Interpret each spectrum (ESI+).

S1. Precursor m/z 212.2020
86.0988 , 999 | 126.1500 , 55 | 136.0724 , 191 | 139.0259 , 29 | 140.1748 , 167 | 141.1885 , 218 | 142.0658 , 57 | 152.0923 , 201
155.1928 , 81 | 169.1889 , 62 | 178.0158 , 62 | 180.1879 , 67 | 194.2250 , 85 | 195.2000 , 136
Tentative composition C13H26NO+. Much of the strong signal is not assigned to this ion. tR 27.1 min.

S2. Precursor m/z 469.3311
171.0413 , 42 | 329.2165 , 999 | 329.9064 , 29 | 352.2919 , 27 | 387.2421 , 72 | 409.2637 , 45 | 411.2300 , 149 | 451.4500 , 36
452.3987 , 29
Tentative composition C28H46NaO4+. A better scan would help confirm this. Much of the strong signal is not assigned to this ion. tR 27.1 min.

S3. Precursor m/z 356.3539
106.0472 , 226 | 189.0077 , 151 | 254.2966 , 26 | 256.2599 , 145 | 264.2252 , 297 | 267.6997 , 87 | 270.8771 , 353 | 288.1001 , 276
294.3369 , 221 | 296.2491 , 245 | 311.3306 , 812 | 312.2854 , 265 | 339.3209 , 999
The ion is C22H46NO2+. Much of the strong signal is not assigned to this ion. tR 27.1 min.

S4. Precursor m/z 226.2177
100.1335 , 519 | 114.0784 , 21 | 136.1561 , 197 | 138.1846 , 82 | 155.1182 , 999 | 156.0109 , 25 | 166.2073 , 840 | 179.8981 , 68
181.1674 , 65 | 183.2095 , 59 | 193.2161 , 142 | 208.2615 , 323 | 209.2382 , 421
Tentative composition C14H28NO+. A better scan would help confirm this. Much of the strong signal is not assigned to this ion. tR 27.2 min.

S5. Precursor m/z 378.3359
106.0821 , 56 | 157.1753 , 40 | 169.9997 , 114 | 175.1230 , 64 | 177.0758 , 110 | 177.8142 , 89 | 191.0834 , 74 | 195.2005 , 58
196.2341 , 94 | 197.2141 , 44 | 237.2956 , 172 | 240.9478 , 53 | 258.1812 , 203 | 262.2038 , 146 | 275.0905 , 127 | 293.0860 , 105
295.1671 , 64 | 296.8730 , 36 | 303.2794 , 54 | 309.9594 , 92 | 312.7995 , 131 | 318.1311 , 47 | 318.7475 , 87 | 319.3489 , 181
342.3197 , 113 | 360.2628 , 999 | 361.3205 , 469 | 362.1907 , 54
Tentative composition C22H45NNaO2+. Another ion of the same compound would help confirm this. Much of the strong signal is not assigned to this ion. tR 27.2 min.

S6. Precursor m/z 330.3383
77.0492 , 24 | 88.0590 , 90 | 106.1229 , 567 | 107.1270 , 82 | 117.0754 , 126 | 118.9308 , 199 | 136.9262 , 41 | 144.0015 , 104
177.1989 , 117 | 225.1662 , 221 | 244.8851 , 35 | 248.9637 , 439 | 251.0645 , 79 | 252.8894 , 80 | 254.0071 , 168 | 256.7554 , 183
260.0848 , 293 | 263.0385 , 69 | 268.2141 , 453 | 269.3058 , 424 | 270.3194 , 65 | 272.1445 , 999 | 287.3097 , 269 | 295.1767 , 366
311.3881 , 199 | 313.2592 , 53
Tentative composition C20H44NO2+. Much of the strong signal is not assigned to this ion. tR 27.2 min.

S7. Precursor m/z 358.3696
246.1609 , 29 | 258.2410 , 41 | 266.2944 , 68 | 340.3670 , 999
The ion is C22H48NO2+. tR 27.2 min.

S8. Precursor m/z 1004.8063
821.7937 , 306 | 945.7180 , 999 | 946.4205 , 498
The ion is C58H112NNaO8P+. A better scan would help confirm this. tR 27.3 min.

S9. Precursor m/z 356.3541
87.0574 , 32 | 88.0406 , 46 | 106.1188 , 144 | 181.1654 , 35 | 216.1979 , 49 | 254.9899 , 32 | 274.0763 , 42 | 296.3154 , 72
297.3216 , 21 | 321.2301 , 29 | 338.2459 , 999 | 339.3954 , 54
The ion is C22H46NO2+. Much of the strong signal is not assigned to this ion. tR 27.3 min.

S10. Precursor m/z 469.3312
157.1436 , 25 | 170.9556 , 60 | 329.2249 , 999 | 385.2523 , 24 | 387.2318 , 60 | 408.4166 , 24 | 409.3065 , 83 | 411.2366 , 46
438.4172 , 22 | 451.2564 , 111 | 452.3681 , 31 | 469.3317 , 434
Tentative composition C28H46NaO4+. A better scan would help confirm this. tR 27.3 min.

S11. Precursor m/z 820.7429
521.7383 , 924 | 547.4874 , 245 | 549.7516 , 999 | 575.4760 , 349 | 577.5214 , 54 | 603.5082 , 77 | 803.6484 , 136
The ion is C51H98NO6+. A better scan would help confirm this. Much of the strong signal is not assigned to this ion. tR 27.3 min.

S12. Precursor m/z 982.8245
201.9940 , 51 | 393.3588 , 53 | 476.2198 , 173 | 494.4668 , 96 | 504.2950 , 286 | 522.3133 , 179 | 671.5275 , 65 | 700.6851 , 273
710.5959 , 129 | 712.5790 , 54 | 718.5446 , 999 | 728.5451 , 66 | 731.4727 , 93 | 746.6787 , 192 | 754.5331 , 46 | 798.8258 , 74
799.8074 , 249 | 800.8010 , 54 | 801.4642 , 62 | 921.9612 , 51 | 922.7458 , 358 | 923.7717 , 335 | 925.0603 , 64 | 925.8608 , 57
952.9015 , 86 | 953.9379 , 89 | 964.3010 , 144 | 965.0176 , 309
A weak lead: PC 50:2, C58H112NO8P, [M+H]+. Another ion of the same compound would help confirm this. Confidence 0.86. tR 27.3 min.
Assigned peaks: 700.6851 C43H90NO5+; 718.5446 C39H77NO8P+; 799.8074 C51H108O3P+; 800.8010 C50H107NO3P+; 922.7458 C55H103O8P+•

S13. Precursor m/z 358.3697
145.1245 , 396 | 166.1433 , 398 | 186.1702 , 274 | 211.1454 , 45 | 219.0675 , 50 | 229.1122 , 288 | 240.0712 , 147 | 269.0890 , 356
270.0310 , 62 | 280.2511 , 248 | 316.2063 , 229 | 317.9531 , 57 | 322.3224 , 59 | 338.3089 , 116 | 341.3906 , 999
Tentative composition C22H48NO2+. Much of the strong signal is not assigned to this ion. tR 27.4 min.

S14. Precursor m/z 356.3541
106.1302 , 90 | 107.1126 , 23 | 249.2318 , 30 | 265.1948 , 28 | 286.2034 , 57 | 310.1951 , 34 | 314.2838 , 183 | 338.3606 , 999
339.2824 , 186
The ion is C22H46NO2+. Much of the strong signal is not assigned to this ion. tR 27.4 min.

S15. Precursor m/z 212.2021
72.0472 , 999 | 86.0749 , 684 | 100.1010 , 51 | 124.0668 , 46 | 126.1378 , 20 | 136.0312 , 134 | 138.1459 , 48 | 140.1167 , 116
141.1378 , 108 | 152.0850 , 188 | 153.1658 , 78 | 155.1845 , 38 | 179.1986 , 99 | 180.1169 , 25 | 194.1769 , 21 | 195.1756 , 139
The ion is C13H26NO+. Much of the strong signal is not assigned to this ion. tR 27.4 min.

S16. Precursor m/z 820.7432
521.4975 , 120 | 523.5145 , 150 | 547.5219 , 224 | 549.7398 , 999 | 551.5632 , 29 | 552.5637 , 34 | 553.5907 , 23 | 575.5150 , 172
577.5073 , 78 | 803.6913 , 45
Tentative composition C51H98NO6+. tR 27.5 min.

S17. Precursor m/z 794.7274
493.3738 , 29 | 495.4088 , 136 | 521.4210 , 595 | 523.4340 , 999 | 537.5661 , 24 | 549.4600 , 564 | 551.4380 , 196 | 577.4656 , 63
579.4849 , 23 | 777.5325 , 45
Tentative composition C49H96NO6+. A better scan would help confirm this. Much of the strong signal is not assigned to this ion. tR 27.5 min.

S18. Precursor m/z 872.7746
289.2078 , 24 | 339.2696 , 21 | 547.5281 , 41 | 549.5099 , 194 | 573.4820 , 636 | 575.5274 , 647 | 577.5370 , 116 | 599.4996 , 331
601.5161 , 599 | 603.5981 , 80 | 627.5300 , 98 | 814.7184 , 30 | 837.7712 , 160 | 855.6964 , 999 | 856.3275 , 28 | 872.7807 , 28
The ion is C55H102NO6+. tR 27.5 min.

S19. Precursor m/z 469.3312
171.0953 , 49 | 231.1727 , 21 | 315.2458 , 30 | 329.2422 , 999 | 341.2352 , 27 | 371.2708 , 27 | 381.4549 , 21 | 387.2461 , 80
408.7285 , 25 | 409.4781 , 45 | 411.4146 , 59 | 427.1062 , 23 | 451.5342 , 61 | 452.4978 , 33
Tentative composition C28H46NaO4+. A better scan would help confirm this. tR 27.5 min.

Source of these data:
Organism: Homo sapiens
MS platform: LTQ Orbitrap Velos
Sample: material: cells; treatment: viral protein M plasmid; time: 48 h; strain: HEK293T
Data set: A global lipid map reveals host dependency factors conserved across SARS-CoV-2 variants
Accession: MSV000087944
